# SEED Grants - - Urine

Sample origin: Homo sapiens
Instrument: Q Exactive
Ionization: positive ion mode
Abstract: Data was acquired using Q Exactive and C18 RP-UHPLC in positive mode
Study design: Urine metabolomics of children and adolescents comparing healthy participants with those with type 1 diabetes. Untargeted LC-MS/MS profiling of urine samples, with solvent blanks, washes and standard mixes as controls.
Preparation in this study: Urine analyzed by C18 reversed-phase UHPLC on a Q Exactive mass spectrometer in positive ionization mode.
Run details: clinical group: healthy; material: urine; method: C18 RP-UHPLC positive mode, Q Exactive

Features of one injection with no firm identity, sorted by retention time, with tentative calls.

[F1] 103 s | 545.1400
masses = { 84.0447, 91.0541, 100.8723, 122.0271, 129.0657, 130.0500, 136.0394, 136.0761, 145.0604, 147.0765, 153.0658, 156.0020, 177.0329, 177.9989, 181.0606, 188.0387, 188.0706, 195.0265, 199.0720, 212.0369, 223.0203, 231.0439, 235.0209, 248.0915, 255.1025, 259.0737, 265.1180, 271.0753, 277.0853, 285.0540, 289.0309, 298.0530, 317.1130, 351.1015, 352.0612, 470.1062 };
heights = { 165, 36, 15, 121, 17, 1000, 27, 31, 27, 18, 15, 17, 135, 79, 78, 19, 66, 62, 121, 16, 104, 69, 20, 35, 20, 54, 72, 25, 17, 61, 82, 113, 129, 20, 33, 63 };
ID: Small ions: 130.0500 C5H8NO3+, 84.0447 C4H6NO+.

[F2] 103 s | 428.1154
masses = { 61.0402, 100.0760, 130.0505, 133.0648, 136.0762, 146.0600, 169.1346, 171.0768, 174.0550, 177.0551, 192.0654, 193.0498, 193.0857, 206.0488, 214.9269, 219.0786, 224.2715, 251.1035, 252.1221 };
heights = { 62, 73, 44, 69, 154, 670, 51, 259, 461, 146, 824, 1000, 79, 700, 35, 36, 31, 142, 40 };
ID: Small ions: 171.0768 C7H11N2O3+, 136.0762 C8H10NO+, 100.0760 C5H10NO+. Formula candidates: C14H26N3O8S2+ 0.31.

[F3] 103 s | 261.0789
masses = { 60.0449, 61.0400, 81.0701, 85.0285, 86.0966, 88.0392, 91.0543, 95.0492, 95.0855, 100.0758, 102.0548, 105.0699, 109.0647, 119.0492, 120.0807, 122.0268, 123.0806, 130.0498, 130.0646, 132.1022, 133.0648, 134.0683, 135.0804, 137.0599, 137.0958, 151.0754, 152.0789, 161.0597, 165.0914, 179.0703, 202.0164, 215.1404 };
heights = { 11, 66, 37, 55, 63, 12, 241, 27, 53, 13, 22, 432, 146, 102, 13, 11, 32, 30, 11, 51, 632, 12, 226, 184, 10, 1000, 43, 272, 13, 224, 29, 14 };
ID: Small ions: 137.0599 C8H9O2+, 135.0804 C9H11O+, 109.0647 C7H9O+, 105.0699 C8H9+, 95.0855 C7H11+, 91.0543 C7H7+, 85.0285 C4H5O2+. Formula candidates: C11H17O5S+ 0.36.

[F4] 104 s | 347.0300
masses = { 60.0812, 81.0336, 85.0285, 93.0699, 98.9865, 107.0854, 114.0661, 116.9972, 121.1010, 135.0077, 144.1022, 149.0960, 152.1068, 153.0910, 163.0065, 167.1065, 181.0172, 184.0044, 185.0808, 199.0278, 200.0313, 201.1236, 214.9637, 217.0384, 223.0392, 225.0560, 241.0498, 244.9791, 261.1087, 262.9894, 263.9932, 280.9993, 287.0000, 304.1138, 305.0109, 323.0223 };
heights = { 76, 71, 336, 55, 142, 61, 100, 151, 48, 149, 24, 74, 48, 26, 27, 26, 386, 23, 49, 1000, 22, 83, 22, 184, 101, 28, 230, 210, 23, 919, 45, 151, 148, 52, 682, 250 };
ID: Small ions: 114.0661 C4H8N3O+, 107.0854 C8H11+, 93.0699 C7H9+, 85.0285 C4H5O2+, 81.0336 C5H5O+, 60.0812 C3H10N+.

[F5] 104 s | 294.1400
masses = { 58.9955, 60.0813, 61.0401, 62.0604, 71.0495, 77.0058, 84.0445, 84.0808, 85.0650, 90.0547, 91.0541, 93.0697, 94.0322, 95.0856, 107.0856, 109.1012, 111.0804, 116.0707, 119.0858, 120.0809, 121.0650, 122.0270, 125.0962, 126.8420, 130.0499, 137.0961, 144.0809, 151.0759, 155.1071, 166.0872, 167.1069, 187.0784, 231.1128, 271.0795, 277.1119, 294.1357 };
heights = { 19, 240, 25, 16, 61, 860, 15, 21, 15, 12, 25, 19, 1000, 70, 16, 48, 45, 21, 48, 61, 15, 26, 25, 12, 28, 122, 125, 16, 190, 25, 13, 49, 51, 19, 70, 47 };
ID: Small ions: 71.0495 C4H7O+, 60.0813 C3H10N+.

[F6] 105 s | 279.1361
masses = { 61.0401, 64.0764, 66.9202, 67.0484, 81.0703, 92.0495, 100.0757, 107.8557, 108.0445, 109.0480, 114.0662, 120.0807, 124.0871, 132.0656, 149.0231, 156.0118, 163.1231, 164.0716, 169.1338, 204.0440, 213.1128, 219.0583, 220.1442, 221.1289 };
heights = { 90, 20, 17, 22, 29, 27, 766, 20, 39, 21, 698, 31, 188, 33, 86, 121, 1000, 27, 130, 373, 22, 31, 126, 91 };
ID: Small ions: 169.1338 C9H17N2O+, 163.1231 C10H15N2+, 124.0871 C6H10N3+, 100.0757 C5H10NO+.

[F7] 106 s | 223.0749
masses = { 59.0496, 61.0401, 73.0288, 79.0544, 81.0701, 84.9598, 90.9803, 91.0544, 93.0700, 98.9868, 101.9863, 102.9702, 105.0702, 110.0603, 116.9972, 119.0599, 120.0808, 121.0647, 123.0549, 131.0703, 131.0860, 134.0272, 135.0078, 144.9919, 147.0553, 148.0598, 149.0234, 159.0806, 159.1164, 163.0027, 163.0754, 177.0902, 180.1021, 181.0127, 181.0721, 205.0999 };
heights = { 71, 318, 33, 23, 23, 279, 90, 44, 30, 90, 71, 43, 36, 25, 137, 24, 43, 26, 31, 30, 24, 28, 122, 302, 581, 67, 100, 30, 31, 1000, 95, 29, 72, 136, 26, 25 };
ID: Tentative composition C7H15N2O4S+. This scan alone may not settle the call. Much of the strong signal is not assigned to this ion.

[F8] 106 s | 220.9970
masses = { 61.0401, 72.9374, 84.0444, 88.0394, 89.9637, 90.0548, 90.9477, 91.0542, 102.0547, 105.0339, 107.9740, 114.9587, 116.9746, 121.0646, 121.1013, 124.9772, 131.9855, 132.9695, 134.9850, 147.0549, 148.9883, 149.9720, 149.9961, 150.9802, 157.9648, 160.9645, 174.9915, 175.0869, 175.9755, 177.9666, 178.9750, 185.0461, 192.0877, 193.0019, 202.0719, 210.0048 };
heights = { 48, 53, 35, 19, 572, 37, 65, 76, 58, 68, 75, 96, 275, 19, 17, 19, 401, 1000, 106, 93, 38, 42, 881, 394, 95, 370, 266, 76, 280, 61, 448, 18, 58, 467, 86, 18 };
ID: Likely inorganic or metal-containing ion. Confidence 0.80.

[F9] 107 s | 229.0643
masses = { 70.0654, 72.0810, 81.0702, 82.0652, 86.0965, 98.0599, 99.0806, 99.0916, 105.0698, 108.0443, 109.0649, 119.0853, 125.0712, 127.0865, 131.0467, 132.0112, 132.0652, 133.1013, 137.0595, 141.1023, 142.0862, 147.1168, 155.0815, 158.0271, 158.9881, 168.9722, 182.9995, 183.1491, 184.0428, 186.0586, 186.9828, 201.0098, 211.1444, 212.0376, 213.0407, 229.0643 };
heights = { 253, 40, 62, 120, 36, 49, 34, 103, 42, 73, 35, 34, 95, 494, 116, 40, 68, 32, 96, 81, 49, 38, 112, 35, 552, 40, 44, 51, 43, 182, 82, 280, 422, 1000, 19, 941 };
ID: Tentative composition C9H13N2O3S+. This spectrum alone may not be enough to confirm it. Confidence 0.82.
Assigned peaks: 70.0654 C4H8N+ (loss of C5H5NO3S); 81.0702 C6H9+ (loss of C3H4N2O3S); 82.0652 C5H8N+ (loss of C4H5NO3S); 98.0599 C5H8NO+ (loss of C4H5NO2S); 99.0916 C5H11N2+ (loss of C4H2O3S); 105.0698 C8H9+ (loss of CH4N2O3S); 108.0443 C6H6NO+ (loss of C3H7NO2S); 125.0712 C6H9N2O+ (loss of C3H4O2S); 127.0865 C6H11N2O+ (loss of C3H2O2S); 132.0652 C5H10NO3+ (loss of C4H3NS); 137.0595 C8H9O2+ (loss of CH4N2OS); 141.1023 C7H13N2O+ (loss of C2O2S); 142.0862 C7H12NO2+ (loss of C2HNOS); 155.0815 C7H11N2O2+ (loss of C2H2OS); 184.0428 C8H10NO2S+ (loss of CH3NO); 186.0586 C8H12NO2S+ (loss of HNCO); 212.0376 C9H10NO3S+ (loss of NH3); 229.0643 precursor

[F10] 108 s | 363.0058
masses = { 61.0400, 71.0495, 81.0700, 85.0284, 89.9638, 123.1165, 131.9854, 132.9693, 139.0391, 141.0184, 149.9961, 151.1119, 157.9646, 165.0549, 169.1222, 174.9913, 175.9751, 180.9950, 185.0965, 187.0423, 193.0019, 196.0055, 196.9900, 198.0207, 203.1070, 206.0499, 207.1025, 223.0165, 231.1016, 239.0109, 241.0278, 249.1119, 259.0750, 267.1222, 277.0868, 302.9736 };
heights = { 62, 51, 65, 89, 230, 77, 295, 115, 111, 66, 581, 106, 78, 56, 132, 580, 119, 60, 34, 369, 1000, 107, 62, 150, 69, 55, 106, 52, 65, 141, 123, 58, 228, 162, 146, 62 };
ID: Small ions: 151.1119 C10H15O+, 141.0184 C6H5O4+, 139.0391 C7H7O3+, 123.1165 C9H15+, 85.0284 C4H5O2+, 81.0700 C6H9+, 71.0495 C4H7O+.

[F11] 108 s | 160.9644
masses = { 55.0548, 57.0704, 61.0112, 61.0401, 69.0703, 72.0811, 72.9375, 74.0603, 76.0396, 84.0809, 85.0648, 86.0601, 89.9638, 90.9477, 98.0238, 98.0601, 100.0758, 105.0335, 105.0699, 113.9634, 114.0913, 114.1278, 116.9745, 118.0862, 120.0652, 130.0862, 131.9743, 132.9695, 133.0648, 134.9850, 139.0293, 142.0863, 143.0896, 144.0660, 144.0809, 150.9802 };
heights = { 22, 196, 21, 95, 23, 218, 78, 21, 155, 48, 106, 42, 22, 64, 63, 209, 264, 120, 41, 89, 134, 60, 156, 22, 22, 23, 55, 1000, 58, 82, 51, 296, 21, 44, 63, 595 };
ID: Mass differences fit CO to 132.9695, CO2 to 116.9745.

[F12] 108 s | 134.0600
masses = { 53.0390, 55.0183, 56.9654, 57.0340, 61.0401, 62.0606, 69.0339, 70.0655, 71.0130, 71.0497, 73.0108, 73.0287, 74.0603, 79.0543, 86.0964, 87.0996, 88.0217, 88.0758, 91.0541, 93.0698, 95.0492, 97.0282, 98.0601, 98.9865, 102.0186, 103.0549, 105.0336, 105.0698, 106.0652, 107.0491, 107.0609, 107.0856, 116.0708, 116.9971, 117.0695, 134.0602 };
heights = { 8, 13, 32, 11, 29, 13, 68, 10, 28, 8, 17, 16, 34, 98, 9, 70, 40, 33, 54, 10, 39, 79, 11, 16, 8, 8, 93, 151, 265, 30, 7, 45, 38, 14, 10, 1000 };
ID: [M+H]+ of C8H7NO; best candidate, uncertain: 2-Oxindole, O=C1Cc2ccccc2N1. Confidence 0.58.
Structure candidates for C8H7NO [M+H]+, most likely first: 2-Oxindole, O=C1Cc2ccccc2N1 (0.58); 3-prop-2-enylidenepyridin-2-one, C=CC=C1C=CC=NC1=O (0.04); other (0.38)
Assigned peaks: 55.0183 C3H3O+ (loss of C5H5N); 57.0340 C3H5O+ (loss of C5H3N); 69.0339 C4H5O+ (loss of C4H3N); 79.0543 C6H7+ (loss of C2HNO); 91.0541 C7H7+ (loss of HNCO); 95.0492 C6H7O+ (loss of C2HN); 105.0336 C7H5O+ (loss of CH3N); 106.0652 C7H8N+ (loss of CO); 107.0491 C7H7O+ (loss of HCN); 134.0602 precursor

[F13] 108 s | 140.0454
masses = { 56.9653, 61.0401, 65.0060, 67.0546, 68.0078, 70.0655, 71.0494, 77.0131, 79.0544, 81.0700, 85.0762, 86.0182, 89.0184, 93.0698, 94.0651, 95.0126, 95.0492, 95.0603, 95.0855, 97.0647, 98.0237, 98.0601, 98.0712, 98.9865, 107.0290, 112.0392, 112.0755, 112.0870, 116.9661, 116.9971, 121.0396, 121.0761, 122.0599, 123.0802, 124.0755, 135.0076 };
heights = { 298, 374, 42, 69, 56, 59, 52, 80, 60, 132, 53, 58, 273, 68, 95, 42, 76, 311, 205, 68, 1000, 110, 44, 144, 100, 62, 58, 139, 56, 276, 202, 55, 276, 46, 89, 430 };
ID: Tentative composition C5H6N3O2+. Another ion of the same compound would help confirm this. Much of the strong signal is not assigned to this ion.

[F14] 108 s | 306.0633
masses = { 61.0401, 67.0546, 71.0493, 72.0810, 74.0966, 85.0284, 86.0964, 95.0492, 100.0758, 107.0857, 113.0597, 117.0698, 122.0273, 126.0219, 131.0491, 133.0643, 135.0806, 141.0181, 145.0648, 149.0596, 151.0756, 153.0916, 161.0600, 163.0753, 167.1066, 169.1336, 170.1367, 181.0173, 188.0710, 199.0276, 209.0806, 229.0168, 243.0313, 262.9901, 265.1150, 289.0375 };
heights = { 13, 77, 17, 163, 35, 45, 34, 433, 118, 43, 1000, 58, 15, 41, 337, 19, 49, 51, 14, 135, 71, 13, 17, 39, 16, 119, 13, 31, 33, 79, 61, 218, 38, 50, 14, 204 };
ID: Mass differences fit NH3 to 289.0375. Formula candidates: C11H16NO7S+ 0.88. If C11H16NO7S+: assigned ions: 289.0375 C11H13O7S+, 229.0168 C9H9O5S+, 209.0806 C11H13O4+, 199.0276 C5H11O6S+, 151.0756 C9H11O2+, 149.0596 C9H9O2+, 141.0181 C6H5O4+, 135.0806 C9H11O+, 131.0491 C9H7O+, 126.0219 C2H8NO3S+, 117.0698 C9H9+, 113.0597 C6H9O2+, 107.0857 C8H11+, 100.0758 C5H10NO+, 95.0492 C6H7O+, 85.0284 C4H5O2+, 72.0810 C4H10N+, 67.0546 C5H7+.

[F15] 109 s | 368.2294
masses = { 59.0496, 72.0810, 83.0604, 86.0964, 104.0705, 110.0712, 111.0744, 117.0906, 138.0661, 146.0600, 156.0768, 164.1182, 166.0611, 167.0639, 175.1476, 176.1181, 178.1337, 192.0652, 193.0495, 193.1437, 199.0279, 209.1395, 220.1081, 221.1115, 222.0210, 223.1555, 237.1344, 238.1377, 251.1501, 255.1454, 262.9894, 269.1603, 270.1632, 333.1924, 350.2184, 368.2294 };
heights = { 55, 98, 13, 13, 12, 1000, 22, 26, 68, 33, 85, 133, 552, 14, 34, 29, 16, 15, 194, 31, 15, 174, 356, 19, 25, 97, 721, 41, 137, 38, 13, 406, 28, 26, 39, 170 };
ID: [M+H]+ of C17H29N5O4; a weak lead is CC(C)CC(NC(=O)C(Cc1cnc[nH]1)NC(=O)C(N)C(C)C)C(=O)O or something close to it. Confidence 0.52.
Structure candidates for C17H29N5O4 [M+H]+, most likely first: CCC(C)C(NC(=O)C(Cc1cnc[nH]1)NC(=O)C(N)C(C)C)C(=O)O (0.12); CC(C)CC(NC(=O)C(Cc1cnc[nH]1)NC(=O)C(N)C(C)C)C(=O)O (0.12); other (0.76)
Assigned peaks: 59.0496 C3H7O+; 72.0810 C4H10N+; 110.0712 C5H8N3+; 138.0661 C6H8N3O+; 156.0768 C6H10N3O2+; 164.1182 C9H14N3+; 166.0611 C7H8N3O2+; 193.0495 C10H9O4+ (loss of C7H21N5); 209.1395 C10H17N4O+ (loss of C7H13NO3); 220.1081 C11H14N3O2+ (loss of C6H16N2O2); 223.1555 C11H19N4O+ (loss of C6H11NO3); 237.1344 C11H17N4O2+ (loss of C6H13NO2); 251.1501 C12H19N4O2+ (loss of C5H11NO2); 269.1603 C12H21N4O3+ (loss of C5H9NO); 368.2294 precursor
